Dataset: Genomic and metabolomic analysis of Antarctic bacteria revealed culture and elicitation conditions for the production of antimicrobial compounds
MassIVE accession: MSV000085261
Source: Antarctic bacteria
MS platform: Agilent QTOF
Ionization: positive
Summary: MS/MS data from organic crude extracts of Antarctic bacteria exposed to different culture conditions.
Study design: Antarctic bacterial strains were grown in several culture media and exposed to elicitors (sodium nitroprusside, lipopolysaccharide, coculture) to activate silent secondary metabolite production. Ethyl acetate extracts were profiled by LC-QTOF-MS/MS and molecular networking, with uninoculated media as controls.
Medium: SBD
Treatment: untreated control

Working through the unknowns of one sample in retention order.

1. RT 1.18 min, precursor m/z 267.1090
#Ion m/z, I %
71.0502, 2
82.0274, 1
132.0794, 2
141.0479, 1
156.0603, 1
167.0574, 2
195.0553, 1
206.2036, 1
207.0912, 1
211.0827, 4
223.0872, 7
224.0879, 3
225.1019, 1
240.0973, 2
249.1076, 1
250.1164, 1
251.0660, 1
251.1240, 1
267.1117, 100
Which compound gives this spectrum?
Composition C16H15N2O2+; not identified further. A better scan would help confirm this.

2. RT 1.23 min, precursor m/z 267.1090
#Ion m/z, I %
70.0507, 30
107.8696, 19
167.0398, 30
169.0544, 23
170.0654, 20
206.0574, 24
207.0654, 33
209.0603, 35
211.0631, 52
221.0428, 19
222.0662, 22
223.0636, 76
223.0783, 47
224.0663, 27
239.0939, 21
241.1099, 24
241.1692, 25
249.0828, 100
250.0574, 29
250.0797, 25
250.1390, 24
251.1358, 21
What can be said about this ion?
Tentative composition C16H15N2O2+. A better scan would help confirm this.

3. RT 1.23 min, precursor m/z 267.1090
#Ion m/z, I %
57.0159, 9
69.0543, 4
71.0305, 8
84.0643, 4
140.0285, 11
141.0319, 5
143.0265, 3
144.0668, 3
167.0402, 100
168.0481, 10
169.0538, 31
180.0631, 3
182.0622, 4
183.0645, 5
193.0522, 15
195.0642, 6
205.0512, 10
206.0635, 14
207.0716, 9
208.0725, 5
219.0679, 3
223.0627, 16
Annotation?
Tentative composition C16H15N2O2+. A better scan would help confirm this. Much of the strong signal is not assigned to this ion.

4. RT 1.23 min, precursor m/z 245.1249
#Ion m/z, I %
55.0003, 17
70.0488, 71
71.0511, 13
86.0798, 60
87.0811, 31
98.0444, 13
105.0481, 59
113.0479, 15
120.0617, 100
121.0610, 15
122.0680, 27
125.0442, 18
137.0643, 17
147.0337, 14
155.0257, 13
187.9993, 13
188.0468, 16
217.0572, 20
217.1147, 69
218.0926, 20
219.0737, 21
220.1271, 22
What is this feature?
Tentative composition C14H17N2O2+. A better scan would help confirm this. Much of the strong signal is not assigned to this ion.

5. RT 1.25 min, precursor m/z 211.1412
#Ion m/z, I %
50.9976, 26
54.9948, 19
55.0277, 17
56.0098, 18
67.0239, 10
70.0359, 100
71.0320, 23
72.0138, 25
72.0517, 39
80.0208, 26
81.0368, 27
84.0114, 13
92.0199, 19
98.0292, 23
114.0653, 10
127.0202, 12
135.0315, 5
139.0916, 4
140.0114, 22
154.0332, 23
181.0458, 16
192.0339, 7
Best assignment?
Tentative composition C11H19N2O2+. A better scan would help confirm this. Much of the strong signal is not assigned to this ion.

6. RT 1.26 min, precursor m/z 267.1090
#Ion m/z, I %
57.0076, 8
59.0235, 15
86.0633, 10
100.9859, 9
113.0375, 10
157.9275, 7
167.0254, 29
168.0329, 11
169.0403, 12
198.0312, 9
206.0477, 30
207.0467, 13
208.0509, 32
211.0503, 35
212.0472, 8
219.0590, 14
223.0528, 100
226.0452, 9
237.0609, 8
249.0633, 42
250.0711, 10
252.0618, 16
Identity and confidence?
Tentative composition C16H15N2O2+. A better scan would help confirm this.

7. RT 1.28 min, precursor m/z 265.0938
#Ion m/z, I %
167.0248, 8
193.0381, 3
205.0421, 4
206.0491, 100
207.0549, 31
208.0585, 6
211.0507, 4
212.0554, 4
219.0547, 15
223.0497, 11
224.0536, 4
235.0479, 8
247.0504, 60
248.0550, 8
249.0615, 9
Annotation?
Likely iron adduct ion: FeC9H23NO4+. (p = 0.60)

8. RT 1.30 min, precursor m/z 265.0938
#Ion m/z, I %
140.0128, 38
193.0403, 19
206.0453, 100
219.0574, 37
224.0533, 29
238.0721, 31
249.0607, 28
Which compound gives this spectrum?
Tentative composition C16H13N2O2+. A better scan would help confirm this. (p = 0.74).
Possible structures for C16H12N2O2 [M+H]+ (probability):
  Perlolyrine, OCc1ccc(-c2nccc3c2[nH]c2ccccc23)o1: 30%
  OCc1ccc(-c2nccc3[nH]c4ccccc4c23)o1: 6%
  [2-(9H-pyrido[3,4-b]indol-1-yl)furan-3-yl]methanol, OCc1ccoc1-c1nccc2c1[nH]c1ccccc12: 4%
  something else: 60%

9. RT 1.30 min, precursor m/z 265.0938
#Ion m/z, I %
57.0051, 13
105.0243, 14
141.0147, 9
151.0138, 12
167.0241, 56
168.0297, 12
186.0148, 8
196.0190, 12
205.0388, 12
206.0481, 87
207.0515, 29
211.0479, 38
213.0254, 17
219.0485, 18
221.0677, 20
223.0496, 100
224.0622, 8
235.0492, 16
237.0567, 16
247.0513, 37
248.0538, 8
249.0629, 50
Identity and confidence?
Tentative composition C16H13N2O2+. A better scan would help confirm this. (p = 0.76).
Peak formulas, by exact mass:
  211.0479 C12H7N2O2+
  223.0496 C13H7N2O2+
  249.0629 C15H9N2O2+
Possible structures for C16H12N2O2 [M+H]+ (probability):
  Perlolyrine, OCc1ccc(-c2nccc3c2[nH]c2ccccc23)o1: 34%
  OCc1ccc(-c2nccc3[nH]c4ccccc4c23)o1: 7%
  [2-(9H-pyrido[3,4-b]indol-1-yl)furan-3-yl]methanol, OCc1ccoc1-c1nccc2c1[nH]c1ccccc12: 5%
  something else: 54%

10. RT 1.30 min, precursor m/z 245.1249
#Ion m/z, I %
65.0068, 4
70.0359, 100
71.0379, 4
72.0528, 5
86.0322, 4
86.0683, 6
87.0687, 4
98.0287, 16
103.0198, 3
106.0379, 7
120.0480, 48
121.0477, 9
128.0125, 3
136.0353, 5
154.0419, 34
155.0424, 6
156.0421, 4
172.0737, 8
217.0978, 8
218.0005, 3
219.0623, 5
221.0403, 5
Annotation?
Tentative composition C14H17N2O2+. A better scan would help confirm this. Much of the strong signal is not assigned to this ion.

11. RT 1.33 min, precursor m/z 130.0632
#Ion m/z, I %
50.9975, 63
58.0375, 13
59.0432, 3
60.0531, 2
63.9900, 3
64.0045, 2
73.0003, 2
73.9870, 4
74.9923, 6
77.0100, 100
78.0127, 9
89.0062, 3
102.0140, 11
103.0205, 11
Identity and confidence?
Tentative composition C9H8N+. A better scan would help confirm this. Much of the strong signal is not assigned to this ion.

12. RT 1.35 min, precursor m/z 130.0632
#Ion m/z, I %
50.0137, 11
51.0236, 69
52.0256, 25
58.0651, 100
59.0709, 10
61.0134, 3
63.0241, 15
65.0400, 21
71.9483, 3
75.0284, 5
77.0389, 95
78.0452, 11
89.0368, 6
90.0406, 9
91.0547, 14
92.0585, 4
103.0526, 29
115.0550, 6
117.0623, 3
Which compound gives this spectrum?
Tentative composition C9H8N+. A better scan would help confirm this. (p = 0.60).
Peak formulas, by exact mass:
  51.0236 C4H3+
  63.0241 C5H3+
  65.0400 C5H5+
  77.0389 C6H5+
  89.0368 C7H5+
  91.0547 C7H7+
  103.0526 C8H7+

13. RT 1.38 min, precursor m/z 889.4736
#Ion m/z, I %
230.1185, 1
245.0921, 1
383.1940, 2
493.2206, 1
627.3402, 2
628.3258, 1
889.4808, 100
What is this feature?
[M+H]+ of C46H64N8O10; a weak lead is CCC(C)C(NC(=O)C1CCCN1C(=O)CNC(=O)C1CCCN1C(=O)C(Cc1ccccc1)NC(=O)C1CCCN1C(=O)C(Cc1ccc(O)cc1)NC(=O)C(N)C(C)C)C(=O)O or something close to it. A better scan would help confirm this. (p = 0.50).
Possible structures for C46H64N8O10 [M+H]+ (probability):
  CCC(C)C(NC(=O)C1CCCN1C(=O)CNC(=O)C1CCCN1C(=O)C(Cc1ccccc1)NC(=O)C1CCCN1C(=O)C(Cc1ccc(O)cc1)NC(=O)C(N)C(C)C)C(=O)O: 34%
  something else: 66%

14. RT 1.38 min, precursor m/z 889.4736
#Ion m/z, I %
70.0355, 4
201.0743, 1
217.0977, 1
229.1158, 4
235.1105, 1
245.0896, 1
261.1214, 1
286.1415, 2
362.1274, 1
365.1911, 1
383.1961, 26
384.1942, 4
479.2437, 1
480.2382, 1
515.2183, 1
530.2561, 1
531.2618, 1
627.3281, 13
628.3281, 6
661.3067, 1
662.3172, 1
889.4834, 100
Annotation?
Ion C46H65N8O10+, likely [M+H]+ of C46H64N8O10; structure open. A better scan would help confirm this. (p = 0.85).
Possible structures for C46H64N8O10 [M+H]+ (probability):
  CCC(C)C(NC(=O)C1CCCN1C(=O)CNC(=O)C1CCCN1C(=O)C(Cc1ccccc1)NC(=O)C1CCCN1C(=O)C(Cc1ccc(O)cc1)NC(=O)C(N)C(C)C)C(=O)O: 30%
  something else: 70%

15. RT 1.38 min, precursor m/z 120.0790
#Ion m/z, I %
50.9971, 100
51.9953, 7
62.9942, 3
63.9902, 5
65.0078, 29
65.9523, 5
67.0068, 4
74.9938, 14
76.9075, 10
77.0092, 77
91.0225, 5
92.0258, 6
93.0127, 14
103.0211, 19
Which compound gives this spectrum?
Tentative composition C8H10N+. A better scan would help confirm this. Much of the strong signal is not assigned to this ion.

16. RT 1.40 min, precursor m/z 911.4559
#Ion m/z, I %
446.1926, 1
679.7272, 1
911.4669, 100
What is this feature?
Composition C46H64N8NaO10+; not identified further. Another ion of the same compound would help confirm this.

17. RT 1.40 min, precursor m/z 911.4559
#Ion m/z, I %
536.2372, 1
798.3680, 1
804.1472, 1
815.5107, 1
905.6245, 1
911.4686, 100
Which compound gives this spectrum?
[M+Na]+ of C46H64N8O10; a weak lead is CCC(C)C(NC(=O)C1CCCN1C(=O)CNC(=O)C1CCCN1C(=O)C(Cc1ccccc1)NC(=O)C1CCCN1C(=O)C(Cc1ccc(O)cc1)NC(=O)C(N)C(C)C)C(=O)O or something close to it. Another ion of the same compound would help confirm this. (p = 0.50)

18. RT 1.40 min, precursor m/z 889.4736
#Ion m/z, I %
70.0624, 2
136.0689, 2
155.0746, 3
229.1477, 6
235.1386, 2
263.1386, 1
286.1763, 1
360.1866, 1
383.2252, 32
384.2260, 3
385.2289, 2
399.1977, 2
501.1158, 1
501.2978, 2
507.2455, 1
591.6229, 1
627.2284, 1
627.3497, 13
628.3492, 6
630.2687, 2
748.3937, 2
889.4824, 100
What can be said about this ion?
[M+H]+ of C46H64N8O10; a weak lead is CCC(C)C(NC(=O)C1CCCN1C(=O)CNC(=O)C1CCCN1C(=O)C(Cc1ccccc1)NC(=O)C1CCCN1C(=O)C(Cc1ccc(O)cc1)NC(=O)C(N)C(C)C)C(=O)O or something close to it. A better scan would help confirm this. (p = 0.50).
Possible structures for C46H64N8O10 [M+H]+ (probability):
  CCC(C)C(NC(=O)C1CCCN1C(=O)CNC(=O)C1CCCN1C(=O)C(Cc1ccccc1)NC(=O)C1CCCN1C(=O)C(Cc1ccc(O)cc1)NC(=O)C(N)C(C)C)C(=O)O: 34%
  something else: 66%

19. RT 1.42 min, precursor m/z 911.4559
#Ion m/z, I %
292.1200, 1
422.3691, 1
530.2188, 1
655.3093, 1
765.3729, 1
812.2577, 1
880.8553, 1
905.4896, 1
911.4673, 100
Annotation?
Tentative composition C46H64N8NaO10+. Another ion of the same compound would help confirm this. (p = 0.63)

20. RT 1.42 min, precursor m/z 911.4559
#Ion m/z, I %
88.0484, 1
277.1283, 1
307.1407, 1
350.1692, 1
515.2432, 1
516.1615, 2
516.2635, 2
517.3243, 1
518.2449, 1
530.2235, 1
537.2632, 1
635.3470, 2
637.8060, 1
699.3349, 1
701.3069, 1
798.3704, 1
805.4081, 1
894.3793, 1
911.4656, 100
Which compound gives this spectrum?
Ion C46H64N8NaO10+, likely [M+Na]+ of C46H64N8O10; structure open. Another ion of the same compound would help confirm this. (p = 0.79)

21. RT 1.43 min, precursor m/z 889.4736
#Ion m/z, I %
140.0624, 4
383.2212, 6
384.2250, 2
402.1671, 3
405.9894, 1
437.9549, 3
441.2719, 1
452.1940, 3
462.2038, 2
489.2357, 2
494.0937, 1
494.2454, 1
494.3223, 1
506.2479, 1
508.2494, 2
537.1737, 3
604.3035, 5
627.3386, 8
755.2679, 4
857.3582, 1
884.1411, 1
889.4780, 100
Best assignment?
[M+H]+ of C46H64N8O10; a weak lead is CCC(C)C(NC(=O)C1CCCN1C(=O)CNC(=O)C1CCCN1C(=O)C(Cc1ccccc1)NC(=O)C1CCCN1C(=O)C(Cc1ccc(O)cc1)NC(=O)C(N)C(C)C)C(=O)O or something close to it. A better scan would help confirm this. (p = 0.50).
Peak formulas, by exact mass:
  494.0937 C22H16N5O9+
  889.4780 precursor
Possible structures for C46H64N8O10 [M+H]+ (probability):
  CCC(C)C(NC(=O)C1CCCN1C(=O)CNC(=O)C1CCCN1C(=O)C(Cc1ccccc1)NC(=O)C1CCCN1C(=O)C(Cc1ccc(O)cc1)NC(=O)C(N)C(C)C)C(=O)O: 34%
  something else: 66%

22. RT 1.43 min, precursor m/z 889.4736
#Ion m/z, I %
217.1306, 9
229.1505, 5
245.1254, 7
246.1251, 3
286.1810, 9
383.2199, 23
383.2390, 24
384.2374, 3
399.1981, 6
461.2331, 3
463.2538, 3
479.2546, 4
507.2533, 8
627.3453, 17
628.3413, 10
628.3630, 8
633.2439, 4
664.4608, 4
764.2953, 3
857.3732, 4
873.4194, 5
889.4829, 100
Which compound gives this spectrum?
[M+H]+ of C46H64N8O10; a weak lead is CCC(C)C(NC(=O)C1CCCN1C(=O)CNC(=O)C1CCCN1C(=O)C(Cc1ccccc1)NC(=O)C1CCCN1C(=O)C(Cc1ccc(O)cc1)NC(=O)C(N)C(C)C)C(=O)O or something close to it. Likely class: Carboxylic acids and derivatives. A better scan would help confirm this. (p = 0.50).
Possible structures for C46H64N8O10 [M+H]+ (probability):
  CCC(C)C(NC(=O)C1CCCN1C(=O)CNC(=O)C1CCCN1C(=O)C(Cc1ccccc1)NC(=O)C1CCCN1C(=O)C(Cc1ccc(O)cc1)NC(=O)C(N)C(C)C)C(=O)O: 34%
  something else: 66%
